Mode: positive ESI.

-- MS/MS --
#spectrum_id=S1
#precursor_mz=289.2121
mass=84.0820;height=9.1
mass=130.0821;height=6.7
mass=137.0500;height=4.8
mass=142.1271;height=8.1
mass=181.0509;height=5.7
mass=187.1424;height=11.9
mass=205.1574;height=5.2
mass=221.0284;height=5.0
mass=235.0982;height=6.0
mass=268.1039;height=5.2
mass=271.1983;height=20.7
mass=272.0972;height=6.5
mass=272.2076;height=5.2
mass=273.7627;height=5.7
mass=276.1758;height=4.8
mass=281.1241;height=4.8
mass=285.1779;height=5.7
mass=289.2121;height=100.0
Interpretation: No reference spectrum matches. Ranked ion formulas (unconfirmed): C14H29N2O4+, score 0.47. Low-mass fragments fit 84.0820 C5H10N+. Possible markers: 84.0820 (lysine or pipecolate immonium). RT 2.0 min.

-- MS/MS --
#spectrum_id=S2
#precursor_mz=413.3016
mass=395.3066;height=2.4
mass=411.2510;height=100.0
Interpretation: Ion formula probably C27H41O3+. Another ion of the same compound would help confirm this. Much of the strong signal is not assigned to this ion. RT 4.0 min.

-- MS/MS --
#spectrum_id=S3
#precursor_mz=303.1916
mass=86.0930;height=5.3
mass=132.0996;height=4.0
mass=144.1006;height=100.0 [C7H14NO2+ (C7H13NO3 lost)]
mass=145.1026;height=6.4
mass=156.0987;height=3.2
mass=164.0350;height=2.9
mass=166.1287;height=3.1
mass=192.0827;height=3.0
mass=200.0883;height=3.1
mass=201.1217;height=4.8 [C9H17N2O3+ (C5H10O2 lost)]
mass=215.1035;height=3.0
mass=220.1383;height=3.4
mass=231.0946;height=2.9
mass=257.1849;height=4.5 [C13H25N2O3+ (CH2O2 lost)]
mass=258.0765;height=3.5
mass=260.1260;height=3.0
mass=284.0889;height=5.4
mass=303.1928;height=29.5 [precursor]
Interpretation: Ion formula probably C14H27N2O5+. RT 2.4 min.

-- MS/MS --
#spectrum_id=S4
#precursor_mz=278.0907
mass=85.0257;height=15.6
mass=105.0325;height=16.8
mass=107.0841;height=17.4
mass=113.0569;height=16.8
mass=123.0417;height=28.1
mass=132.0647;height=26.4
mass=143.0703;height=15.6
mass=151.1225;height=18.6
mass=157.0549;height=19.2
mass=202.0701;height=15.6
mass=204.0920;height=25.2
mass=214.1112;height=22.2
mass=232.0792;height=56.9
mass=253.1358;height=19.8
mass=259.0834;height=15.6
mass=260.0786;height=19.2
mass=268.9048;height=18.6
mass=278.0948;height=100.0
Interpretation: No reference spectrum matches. Formula: undetermined. Precursor loses H2O to 260.0786. Low-mass fragments fit 132.0647 C5H10NO3+. RT 0.6 min.

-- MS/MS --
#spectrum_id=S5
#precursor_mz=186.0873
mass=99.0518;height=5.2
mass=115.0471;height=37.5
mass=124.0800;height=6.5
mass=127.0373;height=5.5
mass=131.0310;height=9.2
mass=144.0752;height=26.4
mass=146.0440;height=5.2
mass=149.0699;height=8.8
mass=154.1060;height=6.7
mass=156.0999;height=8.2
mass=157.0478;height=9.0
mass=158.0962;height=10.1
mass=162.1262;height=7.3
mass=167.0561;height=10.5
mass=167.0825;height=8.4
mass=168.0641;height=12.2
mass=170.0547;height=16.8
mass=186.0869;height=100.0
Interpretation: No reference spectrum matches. Formula: undetermined. Precursor loses C2H2O to 144.0752. RT 0.3 min.

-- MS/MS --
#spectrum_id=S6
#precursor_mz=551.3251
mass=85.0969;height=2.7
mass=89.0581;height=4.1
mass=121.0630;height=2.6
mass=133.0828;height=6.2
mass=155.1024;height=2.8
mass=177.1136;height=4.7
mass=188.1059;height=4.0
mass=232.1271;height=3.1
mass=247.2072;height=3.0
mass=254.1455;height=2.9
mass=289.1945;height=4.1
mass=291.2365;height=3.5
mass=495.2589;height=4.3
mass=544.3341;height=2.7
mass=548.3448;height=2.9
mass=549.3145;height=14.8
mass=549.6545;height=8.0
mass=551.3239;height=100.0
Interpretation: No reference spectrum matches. Formula: undetermined. Precursor loses C4H8 to 495.2589. Low-mass fragments fit 89.0581 C4H9O2+. Possible markers: 89.0581 (polyethylene glycol unit). RT 4.6 min.

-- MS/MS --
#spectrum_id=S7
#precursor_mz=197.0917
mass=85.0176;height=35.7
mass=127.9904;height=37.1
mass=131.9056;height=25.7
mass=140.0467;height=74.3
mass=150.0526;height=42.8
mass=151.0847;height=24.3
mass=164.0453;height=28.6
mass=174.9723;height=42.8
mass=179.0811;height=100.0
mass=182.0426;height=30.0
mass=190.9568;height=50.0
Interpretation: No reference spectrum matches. Formula: undetermined. Precursor loses H2O to 179.0811, CH2O2 to 151.0847. RT 1.5 min.

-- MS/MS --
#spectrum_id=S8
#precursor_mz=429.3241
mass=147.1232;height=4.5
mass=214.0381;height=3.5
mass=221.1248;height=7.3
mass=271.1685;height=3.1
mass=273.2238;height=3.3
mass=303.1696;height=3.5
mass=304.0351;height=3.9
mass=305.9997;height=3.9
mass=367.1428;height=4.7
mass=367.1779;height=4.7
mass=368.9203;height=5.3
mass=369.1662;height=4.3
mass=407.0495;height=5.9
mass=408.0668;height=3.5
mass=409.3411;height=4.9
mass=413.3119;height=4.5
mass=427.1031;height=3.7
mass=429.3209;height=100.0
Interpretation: Ion formula probably C24H45O6+. A better scan would help confirm this. RT 4.7 min.

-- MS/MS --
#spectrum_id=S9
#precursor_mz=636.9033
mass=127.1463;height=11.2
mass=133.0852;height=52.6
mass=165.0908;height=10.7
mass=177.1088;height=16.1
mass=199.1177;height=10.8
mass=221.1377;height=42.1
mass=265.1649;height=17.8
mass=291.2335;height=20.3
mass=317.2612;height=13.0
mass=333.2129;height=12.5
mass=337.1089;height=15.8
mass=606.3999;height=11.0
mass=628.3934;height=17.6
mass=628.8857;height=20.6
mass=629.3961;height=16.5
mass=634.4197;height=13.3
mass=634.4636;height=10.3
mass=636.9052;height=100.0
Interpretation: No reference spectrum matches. Formula: undetermined. Low-mass fragments fit 127.1463 C9H19+. RT 4.6 min.

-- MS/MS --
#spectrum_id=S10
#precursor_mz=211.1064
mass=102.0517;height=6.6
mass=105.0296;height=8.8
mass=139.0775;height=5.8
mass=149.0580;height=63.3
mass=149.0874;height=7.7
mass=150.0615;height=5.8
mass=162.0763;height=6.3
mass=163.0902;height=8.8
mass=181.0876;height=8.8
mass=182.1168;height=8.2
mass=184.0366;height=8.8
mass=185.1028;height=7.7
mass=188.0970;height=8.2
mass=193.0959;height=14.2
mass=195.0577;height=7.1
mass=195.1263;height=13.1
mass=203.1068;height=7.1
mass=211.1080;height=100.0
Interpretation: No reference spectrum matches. Ranked ion formulas (unconfirmed): C10H15N2O3+, score 0.62. If right, neutral C10H14N2O3, [M+H]+. Under C10H15N2O3+: peaks explained: 193.0959 C10H13N2O2+, 149.0580 C9H9O2+, 105.0296 C2H5N2O3+. Precursor loses H2O to 193.0959. RT 0.9 min.

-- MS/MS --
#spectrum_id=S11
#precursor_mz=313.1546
mass=83.0342;height=4.7
mass=90.0558;height=4.7 [C3H8NO2+]
mass=103.0553;height=4.7 [C8H7+]
mass=110.0500;height=4.5
mass=133.0311;height=4.5
mass=149.0580;height=100.0 [C9H9O2+ (C9H12N2O lost)]
mass=150.0617;height=8.9
mass=156.1009;height=6.2 [C8H14NO2+ (C10H7NO lost)]
mass=175.1246;height=5.5
mass=220.0971;height=5.6 [C12H14NO3+ (C6H7N lost)]
mass=224.1023;height=5.3
mass=238.1298;height=5.6
mass=267.1421;height=10.7
mass=270.1705;height=4.7
mass=294.1596;height=6.2
mass=295.1255;height=5.3
mass=311.1639;height=9.9
mass=313.1555;height=89.1 [precursor]
Interpretation: Ion formula probably C18H21N2O3+. RT 2.2 min.

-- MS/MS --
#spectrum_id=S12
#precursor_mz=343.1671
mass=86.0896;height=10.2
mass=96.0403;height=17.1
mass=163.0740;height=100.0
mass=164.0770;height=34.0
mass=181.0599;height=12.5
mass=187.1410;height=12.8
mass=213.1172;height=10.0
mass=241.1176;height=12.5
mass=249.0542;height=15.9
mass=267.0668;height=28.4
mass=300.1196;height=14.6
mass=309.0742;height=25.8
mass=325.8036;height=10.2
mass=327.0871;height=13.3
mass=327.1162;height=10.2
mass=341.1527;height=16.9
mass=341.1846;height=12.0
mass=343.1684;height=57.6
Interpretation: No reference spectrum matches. Ranked ion formulas (unconfirmed): C19H23N2O4+, score 0.10. RT 2.5 min.

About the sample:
Organism: Homo sapiens
Instrument: maXis
Sample: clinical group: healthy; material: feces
Data set: DrugMetabolism
Tags: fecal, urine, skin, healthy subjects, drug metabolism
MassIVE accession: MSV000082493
